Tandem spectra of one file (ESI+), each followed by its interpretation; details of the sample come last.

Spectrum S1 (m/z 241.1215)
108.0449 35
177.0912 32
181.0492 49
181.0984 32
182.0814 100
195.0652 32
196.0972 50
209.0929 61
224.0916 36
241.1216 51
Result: Tentative composition C14H18NaO2+. This ion alone may not settle the call. Retention 161 s.

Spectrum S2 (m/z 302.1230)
91.0549 39 C7H7+
118.0656 100 C8H8N+
120.0812 71 C8H10N+
164.0708 39 C9H10NO2+
221.0815 38 C12H13O4+
249.0761 30 C13H13O5+
249.1124 31
267.0871 61 C13H15O6+
267.1230 39
285.0976 37 C13H17O7+
Result: Tentative composition C13H20NO7+. Confidence 0.81. Retention 171 s.

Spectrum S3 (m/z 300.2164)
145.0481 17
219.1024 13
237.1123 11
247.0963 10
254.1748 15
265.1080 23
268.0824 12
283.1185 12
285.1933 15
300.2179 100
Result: The ion is C16H30NO4+. A better scan would help confirm this. Retention 181 s.

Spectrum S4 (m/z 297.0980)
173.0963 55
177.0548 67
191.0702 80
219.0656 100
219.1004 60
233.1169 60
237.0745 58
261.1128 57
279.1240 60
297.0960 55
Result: Unknown. Retention 191 s.

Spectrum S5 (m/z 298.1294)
121.0652 50 C8H9O+
150.0551 48 C8H8NO2+
238.1348 55
252.1232 93 C13H18NO4+
263.1283 26
266.0676 38
266.1030 100 C13H16NO5+
280.1198 28 C14H18NO5+
281.1389 50
298.1288 70 C14H20NO6+ precursor
Result: Tentative composition C14H20NO6+. Confidence 0.84. Retention 190 s.

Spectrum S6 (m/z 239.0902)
137.0599 40 C8H9O2+
151.0755 46 C9H11O2+
161.0599 55 C10H9O2+
165.0548 42 C9H9O3+
179.0341 52 C9H7O4+
179.0702 100 C10H11O3+
193.0861 64 C11H13O3+
207.0640 55
221.0802 51
239.0916 71 C12H15O5+ precursor
Result: Tentative composition C12H15O5+. Confidence 0.89. Retention 188 s.

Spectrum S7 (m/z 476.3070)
87.0449 9 C4H7O2+
89.0604 100 C4H9O2+ (*CCOCCO)
133.0862 70 C6H13O3+ (*CCOCCOCCO)
177.1127 22 C8H17O4+ (*CCOCCOCCOCCO)
345.0977 7
377.1248 7
395.0931 7
423.1309 9
441.1419 8
459.2805 11 C20H43O11+
Result: [M+NH4]+ of C20H42O11, probably decaethylene glycol, OCCOCCOCCOCCOCCOCCOCCOCCOCCOCCO. Confidence 0.85. Retention 187 s.
Structure candidates for C20H42O11 [M+NH4]+, most likely first: decaethylene glycol, OCCOCCOCCOCCOCCOCCOCCOCCOCCOCCO (0.85); other (0.15)

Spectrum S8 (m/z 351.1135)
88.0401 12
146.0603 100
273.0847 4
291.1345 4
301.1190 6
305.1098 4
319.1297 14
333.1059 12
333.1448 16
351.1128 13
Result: Tentative formulas, best first: C17H17F2N2O4+ (score 0.66, explains 68%); C11H19N4O9+ (score 0.16, explains 60%). The first would be C17H16F2N2O4 as [M+H]+. Under C17H17F2N2O4+: main product ions: 333.1059 C17H15F2N2O3+, 301.1190 C16H17N2O4+, 146.0603 C9H8NO+, 88.0401 C3H6NO2+. Losses from the precursor: H2O to 333.1059. Retention 168 s.

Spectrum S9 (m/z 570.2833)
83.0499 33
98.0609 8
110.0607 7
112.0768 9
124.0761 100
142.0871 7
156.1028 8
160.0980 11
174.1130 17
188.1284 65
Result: Tentative formulas, best first: C28H45NO9P+ (score 0.20, explains 100%). By mass alone: 112.0768 C6H10NO+. Retention 164 s.

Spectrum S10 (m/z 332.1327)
219.0661 52 C12H11O4+
219.1015 47 C13H15O3+
233.1178 48
237.0761 72 C12H13O5+
251.0912 51 C13H15O5+
265.0716 58 C13H13O6+
279.1233 76
283.0818 50 C13H15O7+
297.0974 100 C14H17O7+
297.1337 94
Result: Ion C14H22NO8+, likely [M+NH4]+ of C14H18O8; structure open. Confidence 0.90. Retention 195 s.

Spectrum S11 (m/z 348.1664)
139.0392 9 C7H7O3+
179.0699 9 C10H11O3+
207.0656 11
221.0819 9 C12H13O4+
242.1010 12
267.0872 8 C13H15O6+
295.0819 11
295.1178 9 C15H19O6+
313.0922 12
316.1383 100 C14H22NO7+
Result: Tentative composition C15H26NO8+. Confidence 0.88. Retention 168 s.

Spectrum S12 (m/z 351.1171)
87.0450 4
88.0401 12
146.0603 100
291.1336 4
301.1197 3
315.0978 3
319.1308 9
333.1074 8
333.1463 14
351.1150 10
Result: Tentative formulas, best first: C17H20FN2O3S+ (score 0.48, explains 80%); C16H19N2O7+ (score 0.12, explains 76%). By mass alone: 88.0401 C3H6NO2+. Retention 167 s.

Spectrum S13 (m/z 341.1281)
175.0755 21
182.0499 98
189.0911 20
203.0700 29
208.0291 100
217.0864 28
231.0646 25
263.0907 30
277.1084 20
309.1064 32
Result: No confident match or formula. Retention 200 s.

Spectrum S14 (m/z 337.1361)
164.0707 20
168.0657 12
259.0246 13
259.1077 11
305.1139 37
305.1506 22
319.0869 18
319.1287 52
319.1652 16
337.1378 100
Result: No annotation. Retention 174 s.

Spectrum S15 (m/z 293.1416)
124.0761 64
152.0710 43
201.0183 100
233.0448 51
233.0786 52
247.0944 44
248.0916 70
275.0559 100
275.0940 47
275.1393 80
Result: Unknown. Retention 192 s.

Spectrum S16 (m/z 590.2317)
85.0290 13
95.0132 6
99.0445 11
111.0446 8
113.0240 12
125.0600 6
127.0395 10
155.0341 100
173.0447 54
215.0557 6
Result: By mass alone: 113.0240 C5H5O3+, 95.0132 C5H3O2+, 85.0290 C4H5O2+. Retention 182 s.

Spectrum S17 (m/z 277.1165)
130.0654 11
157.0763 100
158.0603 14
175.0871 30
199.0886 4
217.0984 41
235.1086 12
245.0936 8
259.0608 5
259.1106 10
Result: Tentative formulas, best first: C14H17N2O4+ (score 0.16, explains 87%). By mass alone: 157.0763 C10H9N2+, 130.0654 C9H8N+. Retention 199 s.

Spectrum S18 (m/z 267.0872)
89.0603 19 C4H9O2+
117.0550 100 C5H9O3+
133.0861 13
161.0601 6 C10H9O2+
188.0708 8
189.0548 5 C11H9O3+
207.0625 6
221.0790 6
235.1086 6
267.0857 8 C13H15O6+ precursor
Result: Tentative composition C13H15O6+. Confidence 0.57. Retention 171 s.

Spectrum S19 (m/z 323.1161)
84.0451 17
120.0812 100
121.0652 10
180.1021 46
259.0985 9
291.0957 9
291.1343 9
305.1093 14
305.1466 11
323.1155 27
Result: By mass alone: 120.0812 C8H10N+, 84.0451 C4H6NO+. Possible markers: 120.0812 (phenylalanine immonium), 84.0451 (glutamate or glutamine fragment). Retention 183 s.

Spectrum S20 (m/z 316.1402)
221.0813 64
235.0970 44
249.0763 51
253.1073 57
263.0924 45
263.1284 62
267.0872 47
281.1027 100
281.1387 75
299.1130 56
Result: Probably not a sample metabolite as such: calcium adduct ion, CaC11H27NO5Na+. Confidence 0.64. Retention 201 s.

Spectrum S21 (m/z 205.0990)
85.0655 6 C5H9O+
99.0446 2 C5H7O2+
144.0812 4 C10H10N+
159.0559 3 C9H7N2O+
159.0807 2
159.0920 7 C10H11N2+
163.9406 2
187.0882 3 C11H11N2O+
188.0709 17 C11H10NO2+
205.0977 100 C11H13N2O2+ precursor
Result: Ion C11H13N2O2+, likely [M+H]+ of C11H12N2O2; structure open. A better scan would help confirm this. Confidence 0.93. Retention 163 s.
Structure candidates for C11H12N2O2 [M+H]+, most likely first: Tryptophan, NC(Cc1c[nH]c2ccccc12)C(=O)O (0.14); Isotryptophan, NC(Cc1cc2ccccc2[nH]1)C(=O)O (0.03); other (0.83)

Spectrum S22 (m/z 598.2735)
82.0658 2
83.0499 3
110.0606 11 C6H8NO+
111.0446 14 C6H7O2+
128.0710 38 C6H10NO2+
142.0865 2
143.0710 2
170.0815 100 C8H12NO3+
184.0970 2
202.1078 11 C9H16NO4+
Result: Tentative composition C25H44NO15+. Class: Organooxygen compounds. Confidence 0.80. Retention 187 s.

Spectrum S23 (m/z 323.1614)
205.0979 10 C11H13N2O2+
237.1242 11 C12H17N2O3+
238.1309 7 C12H18N2O3+•
273.1243 10 C15H17N2O3+
287.1395 13 C16H19N2O3+
291.0979 9
291.1345 13 C15H19N2O4+
305.1130 25
305.1500 40 C16H21N2O4+
323.1615 100 C16H23N2O5+ precursor
Result: Tentative composition C16H23N2O5+. Confidence 0.59. Retention 165 s.

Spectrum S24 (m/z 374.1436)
247.0968 39 C14H15O4+
261.0765 37 C14H13O5+
275.0921 47 C15H15O5+
279.0871 35 C14H15O6+
293.1026 62 C15H17O6+
311.1136 36 C15H19O7+
321.0973 74 C16H17O7+
321.1340 44
339.1082 100 C16H19O8+
339.1450 48
Result: Ion C16H24NO9+, likely [M+NH4]+ of C16H20O9; structure open. A better scan would help confirm this. Confidence 0.78. Retention 177 s.

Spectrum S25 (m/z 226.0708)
84.0815 12
124.0762 8 C7H10NO+
166.0860 18
180.1013 12
184.0244 14 C7H6NO5+
194.0451 32 C9H8NO4+
194.0803 11
208.0617 10 C10H10NO4+
208.0963 18
226.0712 100 C10H12NO5+ precursor
Result: Ion C10H12NO5+, likely [M+H]+ of C10H11NO5; structure open. Confidence 0.71. Retention 167 s.

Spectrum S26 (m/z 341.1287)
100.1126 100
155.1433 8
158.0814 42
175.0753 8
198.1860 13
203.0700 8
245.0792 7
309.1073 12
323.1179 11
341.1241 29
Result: Losses from the precursor: H2O to 323.1179. By mass alone: 100.1126 C6H14N+. Retention 176 s.

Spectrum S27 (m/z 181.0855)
93.0705 59 C7H9+
107.0860 44 C8H11+
121.0652 58 C8H9O+
121.1016 40
135.0807 72 C9H11O+
139.0757 42 C8H11O2+
149.0600 31 C9H9O2+
153.0548 50 C8H9O3+
163.0754 41 C10H11O2+
181.0859 100 C10H13O3+ precursor
Result: The ion is C10H13O3+. A better scan would help confirm this. Confidence 0.98. Retention 186 s.

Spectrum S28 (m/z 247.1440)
124.0873 27
137.0234 4
169.0500 4
173.0970 3 C12H13O+
186.1155 4
201.1397 12 C13H17N2+
203.1551 3 C13H19N2+
229.1024 8
229.1340 60 C14H17N2O+
247.1448 100 C14H19N2O2+ precursor
Result: Tentative composition C14H19N2O2+. A better scan would help confirm this. Confidence 0.88. Retention 168 s.

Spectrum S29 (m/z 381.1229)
111.0447 36 C6H7O2+
317.1069 26 C15H17N4O2S+
317.1429 37
331.1296 31
345.1055 42 C16H17N4O3S+
349.0959 40 C15H17N4O4S+
349.1415 29
363.1162 78 C16H19N4O4S+
363.1592 74
381.1208 100 C16H21N4O5S+ precursor
Result: Tentative composition C16H21N4O5S+. Confidence 0.54. Retention 168 s.

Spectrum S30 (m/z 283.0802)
89.0604 39 C4H9O2+
100.0763 100
169.1335 31
177.0545 34 C10H9O3+
198.1858 32
205.0494 35
219.0647 35 C10H12NaO4+
223.0590 31 C9H12NaO5+
237.0746 35 C10H14NaO5+
283.0789 40 C11H16NaO7+ precursor
Result: Ion C11H16NaO7+, likely [M+Na]+ of C11H16O7; structure open. A better scan would help confirm this. Confidence 0.90. Retention 164 s.

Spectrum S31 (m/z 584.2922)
83.0499 22 C5H7O+
88.0765 5
124.0760 100
126.0918 8
128.0711 11
132.1022 10
156.1021 10 C8H14NO2+
170.0813 24 C8H12NO3+
188.1284 57 C9H18NO3+
584.2908 7 C25H46NO14+ precursor
Result: Tentative composition C25H46NO14+. A better scan would help confirm this. Confidence 0.78. Retention 175 s.

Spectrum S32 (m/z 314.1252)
233.1177 67
236.0932 48 C12H14NO4+
251.0924 45 C13H15O5+
254.1022 45 C12H16NO5+
261.1121 61
279.0874 73 C14H15O6+
279.1232 100
282.0970 83 C13H16NO6+
297.0976 60 C14H17O7+
297.1340 83
Result: Tentative composition C14H20NO7+. This ion alone may not settle the call. Confidence 0.60. Retention 193 s.

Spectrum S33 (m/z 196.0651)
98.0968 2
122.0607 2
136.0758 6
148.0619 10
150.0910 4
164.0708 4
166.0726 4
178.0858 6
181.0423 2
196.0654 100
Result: Ion C7H10N5S+, likely [M+H]+ of C7H9N5S; structure open. Retention 180 s.

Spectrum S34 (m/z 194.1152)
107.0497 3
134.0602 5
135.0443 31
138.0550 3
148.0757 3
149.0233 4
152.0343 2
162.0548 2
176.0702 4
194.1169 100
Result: The ion is C9H17NNaO2+. This ion alone may not settle the call. Retention 196 s.

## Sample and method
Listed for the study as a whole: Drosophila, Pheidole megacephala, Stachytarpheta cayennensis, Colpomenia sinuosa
Acquired on: Q Exactive
Run details: latitude and longitude as deposited: 21.64 N, 158.06 W; method: C18 reverse phase, positive mode, Q Exactive; extract: methanol (100%); material: seawater dissolved organic matter
Project: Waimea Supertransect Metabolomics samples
